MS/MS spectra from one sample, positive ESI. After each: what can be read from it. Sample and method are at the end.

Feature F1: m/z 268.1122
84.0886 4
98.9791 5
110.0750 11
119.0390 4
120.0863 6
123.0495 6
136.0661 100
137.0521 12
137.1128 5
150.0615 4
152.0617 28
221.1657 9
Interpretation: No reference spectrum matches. Tentative formulas, best first: C12H18N3O2S+ (64% of fragment height). tR 0.7 min.

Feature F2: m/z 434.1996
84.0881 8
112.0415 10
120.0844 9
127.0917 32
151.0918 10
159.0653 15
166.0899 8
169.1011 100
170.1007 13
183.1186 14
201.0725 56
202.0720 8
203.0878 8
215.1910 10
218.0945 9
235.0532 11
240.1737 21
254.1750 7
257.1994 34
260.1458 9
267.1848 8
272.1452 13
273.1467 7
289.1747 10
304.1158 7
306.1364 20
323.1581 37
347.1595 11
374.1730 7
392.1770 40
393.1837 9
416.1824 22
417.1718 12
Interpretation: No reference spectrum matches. No confident formula. Precursor loses NH3 to 417.1718, C6H10O5 to 272.1452. tR 1.0 min.

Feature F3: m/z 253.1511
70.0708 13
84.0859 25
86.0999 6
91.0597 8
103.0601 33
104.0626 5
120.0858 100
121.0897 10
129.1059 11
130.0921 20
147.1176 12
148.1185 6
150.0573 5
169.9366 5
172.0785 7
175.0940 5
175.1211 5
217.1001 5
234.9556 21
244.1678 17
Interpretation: Best ion formula, uncertain: C11H22N2NaO3+. Another ion of the same compound would help confirm this. tR 2.4 min.

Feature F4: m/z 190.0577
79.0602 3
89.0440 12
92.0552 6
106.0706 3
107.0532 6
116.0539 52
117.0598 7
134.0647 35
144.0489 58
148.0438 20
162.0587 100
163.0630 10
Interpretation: Likely aluminium adduct ion: AlC10H11O2+. tR 2.8 min.

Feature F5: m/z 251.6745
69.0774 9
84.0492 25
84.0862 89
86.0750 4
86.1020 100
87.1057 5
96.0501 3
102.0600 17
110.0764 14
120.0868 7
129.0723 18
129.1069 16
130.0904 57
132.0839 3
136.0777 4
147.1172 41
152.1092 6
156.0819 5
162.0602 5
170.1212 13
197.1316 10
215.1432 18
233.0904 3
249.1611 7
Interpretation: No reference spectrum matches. No confident formula. tR 2.9 min.

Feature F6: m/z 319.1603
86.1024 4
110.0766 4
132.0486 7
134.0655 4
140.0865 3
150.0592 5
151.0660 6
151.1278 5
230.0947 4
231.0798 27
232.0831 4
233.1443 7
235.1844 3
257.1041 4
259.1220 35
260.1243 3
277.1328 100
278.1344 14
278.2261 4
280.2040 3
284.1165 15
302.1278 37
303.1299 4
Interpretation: Likely metal adduct ion. tR 3.0 min.

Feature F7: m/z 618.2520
148.0079 69 C4H6NO3S+
337.2589 16
338.2555 5
359.2419 13
377.2449 9
393.2453 11
393.9731 6
395.2589 60
396.2623 22
411.2512 9
413.2719 7
415.9745 5
419.2265 8
455.9892 7
462.2707 32
463.2729 16
464.2738 14
480.2748 6
484.2495 69
485.2543 23
486.2527 5
500.2183 10
501.2233 5
502.2616 76
503.2638 29
504.2643 9
518.2521 8
520.2717 100
521.2747 27
522.2681 10
536.2444 24
537.2463 7
538.2802 25
539.2775 6 C26H45NaO8P+ (HNO2S lost)
540.0082 30
558.0159 6
Interpretation: Best ion formula, uncertain: C26H46NNaO10PS+. tR 4.3 min.
Structure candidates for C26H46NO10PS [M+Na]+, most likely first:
CC(CCC(=O)NCCS(=O)(=O)O)C1CCC2C3C(O)CC4CC(OP(=O)(O)O)CCC4(C)C3CC(O)C12C: 0.16
other: 0.84

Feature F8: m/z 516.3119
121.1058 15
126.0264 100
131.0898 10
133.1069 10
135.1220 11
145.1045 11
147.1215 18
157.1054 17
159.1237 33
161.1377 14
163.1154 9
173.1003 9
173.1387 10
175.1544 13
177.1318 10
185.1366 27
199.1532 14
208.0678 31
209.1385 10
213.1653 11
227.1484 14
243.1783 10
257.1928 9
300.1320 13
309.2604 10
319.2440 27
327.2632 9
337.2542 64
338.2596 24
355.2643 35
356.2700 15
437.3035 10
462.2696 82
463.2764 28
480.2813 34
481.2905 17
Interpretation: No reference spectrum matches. Tentative formulas, best first: C25H46N3O6S+ (82% of fragment height). tR 4.3 min.

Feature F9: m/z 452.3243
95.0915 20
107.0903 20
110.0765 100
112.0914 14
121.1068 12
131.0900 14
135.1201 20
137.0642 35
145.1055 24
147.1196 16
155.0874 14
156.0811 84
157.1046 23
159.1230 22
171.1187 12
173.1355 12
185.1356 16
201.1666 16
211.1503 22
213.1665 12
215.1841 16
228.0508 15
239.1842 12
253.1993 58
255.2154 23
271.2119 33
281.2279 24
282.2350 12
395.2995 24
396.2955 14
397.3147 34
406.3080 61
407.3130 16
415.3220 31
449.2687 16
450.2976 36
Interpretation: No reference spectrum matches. No confident formula. tR 4.6 min.

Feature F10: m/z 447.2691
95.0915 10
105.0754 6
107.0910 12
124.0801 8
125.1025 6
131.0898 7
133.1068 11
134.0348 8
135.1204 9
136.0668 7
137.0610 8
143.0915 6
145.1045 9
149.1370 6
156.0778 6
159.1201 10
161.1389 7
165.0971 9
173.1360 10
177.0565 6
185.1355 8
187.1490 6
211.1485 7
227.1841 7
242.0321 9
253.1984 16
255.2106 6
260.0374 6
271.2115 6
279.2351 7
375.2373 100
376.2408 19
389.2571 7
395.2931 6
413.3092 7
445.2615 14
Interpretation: Best ion formula, uncertain: C24H40NaO6+. Another ion of the same compound would help confirm this. tR 4.7 min.

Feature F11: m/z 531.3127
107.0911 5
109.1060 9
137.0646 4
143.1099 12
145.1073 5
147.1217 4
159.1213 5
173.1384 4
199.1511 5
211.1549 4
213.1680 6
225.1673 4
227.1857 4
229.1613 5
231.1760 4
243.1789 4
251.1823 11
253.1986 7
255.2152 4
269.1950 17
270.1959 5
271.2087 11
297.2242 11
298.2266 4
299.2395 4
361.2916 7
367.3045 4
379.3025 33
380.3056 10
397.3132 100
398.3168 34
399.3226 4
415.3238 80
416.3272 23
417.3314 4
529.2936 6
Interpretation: Best ion formula, uncertain: C27H48O8P+. This scan alone may not settle the call. tR 4.8 min.

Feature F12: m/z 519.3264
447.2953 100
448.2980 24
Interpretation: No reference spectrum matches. Tentative formulas, best first: C30H48O5P+ (100% of fragment height). tR 5.3 min.

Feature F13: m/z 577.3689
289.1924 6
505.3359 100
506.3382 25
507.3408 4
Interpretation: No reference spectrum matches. Tentative formulas, best first: C33H54O6P+ (85% of fragment height). tR 5.5 min.

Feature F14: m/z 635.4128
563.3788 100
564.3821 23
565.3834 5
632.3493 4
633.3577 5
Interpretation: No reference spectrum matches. Tentative formulas, best first: C36H60O7P+ (78% of fragment height). tR 5.9 min.

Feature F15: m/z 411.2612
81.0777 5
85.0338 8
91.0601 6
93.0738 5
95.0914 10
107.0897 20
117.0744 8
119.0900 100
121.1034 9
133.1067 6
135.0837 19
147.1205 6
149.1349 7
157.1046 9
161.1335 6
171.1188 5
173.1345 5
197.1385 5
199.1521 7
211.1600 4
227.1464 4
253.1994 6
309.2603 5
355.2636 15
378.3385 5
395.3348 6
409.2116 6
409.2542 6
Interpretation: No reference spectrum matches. No confident formula. tR 6.0 min.

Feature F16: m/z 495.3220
81.0758 29
93.0755 20
147.1194 21
151.0780 20
165.0970 100
166.0979 20
175.1497 22
179.0730 30
184.0779 54 C12H10NO+
191.1107 20
203.1164 31
205.1270 23
327.1952 35 C14H32O6P+
333.2447 43
355.1871 21 C15H32O7P+
411.2557 36
477.3095 22 C23H46N2O6P+ (H2O lost)
493.3104 27
Interpretation: Best ion formula, uncertain: C23H48N2O7P+. Another ion of the same compound would help confirm this. tR 6.4 min.

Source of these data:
Sample origin: Mus musculus
Acquired on: impact
Preparation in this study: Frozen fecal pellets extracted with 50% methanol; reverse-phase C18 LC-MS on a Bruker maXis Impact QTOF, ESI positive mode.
Method: LC-MS C18 positive ESI, maXis Impact
Treatment: Trypanosoma cruzi infection (CL+Luc)
Health: Chagas disease (infected)
Material: feces
Infection phase: post
Latitude and longitude as deposited: 32.84 N, 117.26 W
Extract: 50% methanol
Time: day 3 post-infection
Keywords: Chagas, fecal, Trypanosoma cruzi
